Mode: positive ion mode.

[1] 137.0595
67.054 9 <C5H7+ (C3H2O2 lost)>
68.997 3
69.033 3 <C4H5O+ (C4H4O lost)>
70.942 2
79.054 5 <C6H7+ (C2H2O2 lost)>
80.049 11
81.070 16 <C6H9+ (C2O2 lost)>
82.065 3
90.947 3
91.054 71 <C7H7+ (CH2O2 lost)>
92.057 7
93.070 5 <C7H9+ (CO2 lost)>
95.085 4
96.044 7
108.044 10
109.064 15 <C7H9O+ (CO lost)>
110.060 3
114.971 11
118.065 15
119.049 12 <C8H7O+ (H2O lost)>
122.036 17 <C7H6O2+•>
137.060 100 <C8H9O2+ precursor>
ID: Ion C8H9O2+, likely [M+H]+ of C8H8O2; structure open. Confidence 0.78. It comes off at 1.6 min.
Possible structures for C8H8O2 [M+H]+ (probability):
  4-ethylcyclohexa-3,5-diene-1,2-dione, CCC1=CC(=O)C(=O)C=C1 5%
  3-ethylcyclohexa-3,5-diene-1,2-dione, CCC1=CC=CC(=O)C1=O 5%
  2,6-Dimethylbenzoquinone, CC1=CC(=O)C=C(C)C1=O 4%
  none of these 86%

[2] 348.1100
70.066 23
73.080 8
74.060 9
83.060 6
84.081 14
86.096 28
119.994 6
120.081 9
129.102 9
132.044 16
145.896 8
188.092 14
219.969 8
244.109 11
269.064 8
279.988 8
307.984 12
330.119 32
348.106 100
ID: Fragments with one fitting formula: 129.102 C6H13N2O+, 120.081 C8H10N+, 86.096 C5H12N+, 84.081 C5H10N+, 83.060 C4H7N2+, 74.060 C3H8NO+, 70.066 C4H8N+. It comes off at 1.9 min.

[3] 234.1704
62.060 20 <C2H8NO+>
72.081 6 <C4H10N+>
74.060 21 <C3H8NO+>
84.960 45
86.096 29 <C5H12N+>
102.970 10
105.070 5 <C8H9+>
111.101 5
120.081 20 <C8H10N+>
120.089 5
132.065 24 <C5H10NO3+>
136.075 6 <C8H10NO+ (C3H14O3 lost)>
146.118 6 <C7H16NO2+ (C4H8O2 lost)>
156.139 77 <C9H18NO+ (C2H6O3 lost)>
161.048 6
174.149 100 <C9H20NO2+ (C2H4O2 lost)>
189.043 25
198.148 6 <C11H20NO2+ (2 H2O lost)>
207.054 10
216.159 33 <C11H22NO3+ (H2O lost)>
217.038 7
234.171 65 <C11H24NO4+ precursor>
ID: Ion C11H24NO4+, likely [M+H]+ of C11H23NO4; structure open. Confidence 0.76. It comes off at 1.9 min.

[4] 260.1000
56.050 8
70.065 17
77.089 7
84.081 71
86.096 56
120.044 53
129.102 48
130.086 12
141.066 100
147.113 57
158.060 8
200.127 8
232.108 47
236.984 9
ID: Formula candidates: C11H15N3NaO3+ (score 0.10, explains 80%); C6H19N3O6P+ (score 0.08, explains 66%). Fragments with one fitting formula: 147.113 C6H15N2O2+, 141.066 C6H9N2O2+, 130.086 C6H12NO2+, 129.102 C6H13N2O+, 86.096 C5H12N+, 84.081 C5H10N+, 70.065 C4H8N+, 56.050 C3H6N+. It comes off at 1.5 min.

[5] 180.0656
56.965 41
95.049 7 <C6H7O+ (C3H3NO2 lost)>
97.991 11
98.040 6
105.034 51 <C7H5O+ (C2H5NO2 lost)>
109.065 8 <C7H9O+ (C2HNO2 lost)>
113.964 7
116.001 8
116.972 22
117.070 7
119.086 8
121.065 34 <C8H9O+ (CHNO2 lost)>
133.101 8
135.980 7
137.060 100 <C8H9O2+ (HNCO lost)>
138.063 13
151.075 26
155.975 10
162.055 29 <C9H8NO2+ (H2O lost)>
163.112 11
ID: Ion C9H10NO3+, likely [M+H]+ of C9H9NO3; structure open. Confidence 0.82. It comes off at 1.8 min.

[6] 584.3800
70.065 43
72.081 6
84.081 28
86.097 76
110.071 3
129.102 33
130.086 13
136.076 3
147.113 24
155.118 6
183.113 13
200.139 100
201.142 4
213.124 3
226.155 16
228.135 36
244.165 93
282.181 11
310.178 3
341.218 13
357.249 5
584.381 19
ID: Formula candidates: C32H50N5O5+ (score 0.12, explains 96%). Fragments with one fitting formula: 155.118 C8H15N2O+, 147.113 C6H15N2O2+, 130.086 C6H12NO2+, 129.102 C6H13N2O+, 86.097 C5H12N+, 84.081 C5H10N+, 72.081 C4H10N+, 70.065 C4H8N+. It comes off at 2.4 min.

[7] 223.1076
58.065 8 <C3H8N+>
69.916 4
70.065 19 <C4H8N+>
72.937 3
84.081 10 <C5H10N+>
86.096 4 <C5H12N+>
120.081 100 <C8H10N+>
121.084 5
149.059 6 <C9H9O2+ (C2H6N2O lost)>
160.075 5 <C10H10NO+ (CH5NO2 lost)>
160.112 5
163.038 5
163.074 4
166.086 32 <C9H12NO2+ (C2H3NO lost)>
176.070 6 <C10H10NO2+ (CH5NO lost)>
177.102 17 <C10H13N2O+ (CH2O2 lost)>
178.086 6 <C10H12NO2+ (CH3NO lost)>
178.123 10
187.008 4
204.088 19 <C11H12N2O2+•>
206.118 31
223.110 7 <C11H15N2O3+ precursor>
ID: Likely Glycyl-phenylalanine, NCC(=O)NC(Cc1ccccc1)C(=O)O or a close isomer (C11H14N2O3, [M+H]+). Class: Carboxylic acids and derivatives. Confidence 0.85. It comes off at 0.8 min.
Possible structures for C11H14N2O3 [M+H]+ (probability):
  Glycyl-phenylalanine, NCC(=O)NC(Cc1ccccc1)C(=O)O 85%
  none of these 15%

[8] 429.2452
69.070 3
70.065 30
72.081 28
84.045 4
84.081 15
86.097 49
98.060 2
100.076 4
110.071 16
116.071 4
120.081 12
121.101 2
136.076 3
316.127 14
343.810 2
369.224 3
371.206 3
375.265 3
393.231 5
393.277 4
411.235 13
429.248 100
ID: Formula candidates: C18H33N6O6+ (score 0.57, explains 81%). If right, neutral C18H32N6O6, [M+H]+. If C18H33N6O6+: fragments: 411.235 C18H31N6O5+, 369.224 C16H29N6O4+, 136.076 C8H10NO+, 120.081 C8H10N+, 116.071 C5H10NO2+, 110.071 C5H8N3+, 100.076 C5H10NO+, 86.097 C5H12N+, 84.081 C5H10N+, 84.045 C4H6NO+, 72.081 C4H10N+, 70.065 C4H8N+, 69.070 C5H9+. Precursor loses H2O to 411.235. It comes off at 3.0 min.

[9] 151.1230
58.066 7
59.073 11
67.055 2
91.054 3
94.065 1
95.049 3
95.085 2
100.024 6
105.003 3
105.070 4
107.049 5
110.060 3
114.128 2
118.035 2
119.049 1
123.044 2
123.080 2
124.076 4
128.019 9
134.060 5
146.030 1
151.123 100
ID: Tentative composition C9H15N2+. This spectrum alone may not be enough to confirm it. It comes off at 0.6 min.

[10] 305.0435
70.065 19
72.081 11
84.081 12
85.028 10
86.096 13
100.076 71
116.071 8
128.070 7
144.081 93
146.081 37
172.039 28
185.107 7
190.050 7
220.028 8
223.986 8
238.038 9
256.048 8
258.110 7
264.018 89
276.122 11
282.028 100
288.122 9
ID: Fragments with one fitting formula: 146.081 C6H12NO3+, 144.081 C10H10N+, 128.070 C6H10NO2+, 116.071 C5H10NO2+, 100.076 C5H10NO+, 86.096 C5H12N+, 85.028 C4H5O2+, 84.081 C5H10N+, 72.081 C4H10N+, 70.065 C4H8N+. It comes off at 1.2 min.

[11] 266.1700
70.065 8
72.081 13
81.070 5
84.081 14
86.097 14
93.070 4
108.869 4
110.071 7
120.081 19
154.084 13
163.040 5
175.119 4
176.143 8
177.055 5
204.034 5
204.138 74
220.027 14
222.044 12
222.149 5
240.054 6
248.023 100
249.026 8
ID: Fragments with one fitting formula: 120.081 C8H10N+, 110.071 C5H8N3+, 86.097 C5H12N+, 84.081 C5H10N+, 72.081 C4H10N+, 70.065 C4H8N+. It comes off at 2.3 min.

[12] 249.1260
56.050 50 <C3H6N+>
58.066 5 <C3H8N+>
61.011 7 <C2H5S+>
70.065 29 <C4H8N+>
72.081 55 <C4H10N+>
74.060 10 <C3H8NO+>
84.044 5 <C4H6NO+>
84.081 26 <C5H10N+>
86.096 22 <C5H12N+>
104.053 100 <C4H10NS+>
110.072 12
120.081 13 <C8H10N+>
130.086 5 <C6H12NO2+>
136.075 11 <C8H10NO+>
137.060 6 <C8H9O2+>
150.058 13 <C5H12NO2S+ (C5H9NO lost)>
155.118 5 <C8H15N2O+ (C2H6O2S lost)>
176.107 4
192.910 4
201.124 15 <C9H17N2O3+ (CH4S lost)>
230.103 13
231.110 5
ID: Ion C10H21N2O3S+, likely [M+H]+ of C10H20N2O3S; structure open. This scan alone may not settle the call. Confidence 0.79. It comes off at 0.6 min.
Possible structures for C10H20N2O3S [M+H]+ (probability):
  met-val, CSCCC(N)C(=O)NC(C(=O)O)C(C)C 8%
  CSCCC(NC(=O)C(N)C(C)C)C(=O)O 4%
  none of these 88%

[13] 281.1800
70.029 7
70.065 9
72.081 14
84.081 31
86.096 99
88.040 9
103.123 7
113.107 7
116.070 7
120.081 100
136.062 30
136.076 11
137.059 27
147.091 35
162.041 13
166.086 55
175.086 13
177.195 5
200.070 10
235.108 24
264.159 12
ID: Fragments with one fitting formula: 147.091 C9H11N2+, 120.081 C8H10N+, 116.070 C5H10NO2+, 113.107 C6H13N2+, 103.123 C5H15N2+, 86.096 C5H12N+, 84.081 C5H10N+, 72.081 C4H10N+, 70.065 C4H8N+, 70.029 C3H4NO+. It comes off at 0.9 min.

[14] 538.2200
56.050 5 <C3H6N+>
70.065 23 <C4H8N+>
72.081 100 <C4H10N+>
84.044 9 <C4H6NO+>
84.081 19 <C5H10N+>
86.097 33 <C5H12N+>
110.071 17 <C5H8N3+>
116.071 6 <C5H10NO2+>
120.081 17 <C8H10N+>
129.103 6 <C6H13N2O+>
130.086 6 <C6H12NO2+>
136.076 6 <C8H10NO+>
149.060 5 <C9H9O2+>
158.099 5 <C8H16NS+>
206.118 89 <C12H16NO2+>
213.123 6 <C10H17N2O3+>
222.112 53 <C12H16NO3+>
277.191 17 <C16H25N2O2+>
294.217 31 <C16H28N3O2+>
441.238 7 <C25H33N2O5+ (H3NO3S lost)>
458.265 100 <C25H36N3O5+ (SO3 lost)>
459.267 6
ID: Ion C25H36N3O8S+, likely [M+H]+ of C25H35N3O8S; structure open. This scan alone may not settle the call. Confidence 0.85. It comes off at 2.5 min.

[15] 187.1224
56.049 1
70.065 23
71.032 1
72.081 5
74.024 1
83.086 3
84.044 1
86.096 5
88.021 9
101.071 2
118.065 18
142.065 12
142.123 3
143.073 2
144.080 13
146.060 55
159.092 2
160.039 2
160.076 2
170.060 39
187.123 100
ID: Composition C12H15N2+; not identified further. It comes off at 1.5 min.

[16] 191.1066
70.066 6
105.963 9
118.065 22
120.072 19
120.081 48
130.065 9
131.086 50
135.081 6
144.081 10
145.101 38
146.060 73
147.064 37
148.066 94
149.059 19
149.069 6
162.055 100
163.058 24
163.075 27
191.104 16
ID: Precursor loses C2H4 to 163.075, C3H6 to 149.059, CH2O2 to 145.101, C2H4O2 to 131.086. Fragments with one fitting formula: 145.101 C11H13+, 144.081 C10H10N+, 135.081 C9H11O+, 131.086 C10H11+, 130.065 C9H8N+, 120.081 C8H10N+, 118.065 C8H8N+, 70.066 C4H8N+. It comes off at 0.9 min.

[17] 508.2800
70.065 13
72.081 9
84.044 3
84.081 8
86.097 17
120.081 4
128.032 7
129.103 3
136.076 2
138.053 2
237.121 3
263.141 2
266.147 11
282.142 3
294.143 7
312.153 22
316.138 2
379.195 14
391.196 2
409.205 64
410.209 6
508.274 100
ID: Fragments with one fitting formula: 129.103 C6H13N2O+, 120.081 C8H10N+, 86.097 C5H12N+, 84.081 C5H10N+, 72.081 C4H10N+, 70.065 C4H8N+. It comes off at 2.4 min.

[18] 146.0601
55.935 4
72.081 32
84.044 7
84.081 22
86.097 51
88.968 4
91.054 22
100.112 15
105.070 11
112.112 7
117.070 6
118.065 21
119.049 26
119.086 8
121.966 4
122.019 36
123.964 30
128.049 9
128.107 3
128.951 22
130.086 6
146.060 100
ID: Tentative composition C9H8NO+. Much of the strong signal is not assigned to this ion. It comes off at 2.1 min.

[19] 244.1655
69.070 17 <C5H9+>
70.065 39 <C4H8N+>
72.081 100 <C4H10N+>
84.044 19 <C4H6NO+>
84.081 70 <C5H10N+>
86.097 73 <C5H12N+>
87.055 22 <C3H7N2O+>
100.076 15 <C5H10NO+>
116.071 26 <C5H10NO2+>
118.086 26 <C5H12NO2+>
129.102 46 <C6H13N2O+>
130.086 42 <C6H12NO2+>
132.102 28 <C6H14NO2+>
141.102 44 <C7H13N2O+>
147.113 60 <C6H15N2O2+ (C5H7NO lost)>
166.086 51 <C9H12NO2+ (C2H10N2O lost)>
187.108 31 <C8H15N2O3+ (C3H7N lost)>
200.126 19
201.123 19 <C9H17N2O3+ (C2H5N lost)>
212.092 48
229.118 18
229.153 19
ID: Ion C11H22N3O3+, likely [M+H]+ of C11H21N3O3; structure open. Class: Carboxylic acids and derivatives. Confidence 0.82. It comes off at 0.5 min.
Possible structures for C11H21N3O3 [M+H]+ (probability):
  Lysylproline, NCCCCC(N)C(=O)N1CCCC1C(=O)O 10%
  prolyllysine, NCCCCC(NC(=O)C1CCCN1)C(=O)O 5%
  none of these 85%

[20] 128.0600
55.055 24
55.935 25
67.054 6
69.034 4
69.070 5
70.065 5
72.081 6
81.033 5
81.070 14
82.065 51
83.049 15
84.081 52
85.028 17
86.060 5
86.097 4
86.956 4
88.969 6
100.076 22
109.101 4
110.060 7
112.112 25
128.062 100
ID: Fragments with one fitting formula: 86.060 C4H8NO+, 85.028 C4H5O2+, 83.049 C5H7O+, 82.065 C5H8N+, 81.033 C5H5O+, 70.065 C4H8N+, 69.034 C4H5O+, 67.054 C5H7+, 55.055 C4H7+. It comes off at 2.7 min.

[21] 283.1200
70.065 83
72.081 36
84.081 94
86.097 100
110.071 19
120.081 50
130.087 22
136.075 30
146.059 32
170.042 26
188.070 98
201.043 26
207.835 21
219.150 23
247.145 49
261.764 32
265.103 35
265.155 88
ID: Formula candidates: C14H20ClN2O2+ (score 0.59, explains 67%). If right, neutral C14H19ClN2O2, [M+H]+. If C14H20ClN2O2+: assigned ions: 247.145 C14H19N2O2+, 219.150 C13H19N2O+, 201.043 C8H10ClN2O2+, 146.059 C9H8NO+, 136.075 C8H10NO+, 130.087 C6H12NO2+, 120.081 C8H10N+, 86.097 C5H12N+, 84.081 C5H10N+, 72.081 C4H10N+, 70.065 C4H8N+. Precursor loses HCl to 247.145. It comes off at 2.1 min.

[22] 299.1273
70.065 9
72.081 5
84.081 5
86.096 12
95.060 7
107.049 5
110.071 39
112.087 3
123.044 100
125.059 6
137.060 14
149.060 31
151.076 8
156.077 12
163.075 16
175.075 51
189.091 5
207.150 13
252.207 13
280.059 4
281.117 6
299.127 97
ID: Fragments with one fitting formula: 156.077 C6H10N3O2+, 151.076 C9H11O2+, 125.059 C7H9O2+, 123.044 C7H7O2+, 110.071 C5H8N3+, 95.060 C5H7N2+, 86.096 C5H12N+, 84.081 C5H10N+, 70.065 C4H8N+. It comes off at 2.5 min.

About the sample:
Organism: Homo sapiens
Instrument: Q Exactive
Preparation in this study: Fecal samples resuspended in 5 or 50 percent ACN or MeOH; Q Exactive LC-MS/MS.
Extract: 50% acetonitrile
Material: feces
Dataset: Fecal characterization test dataset
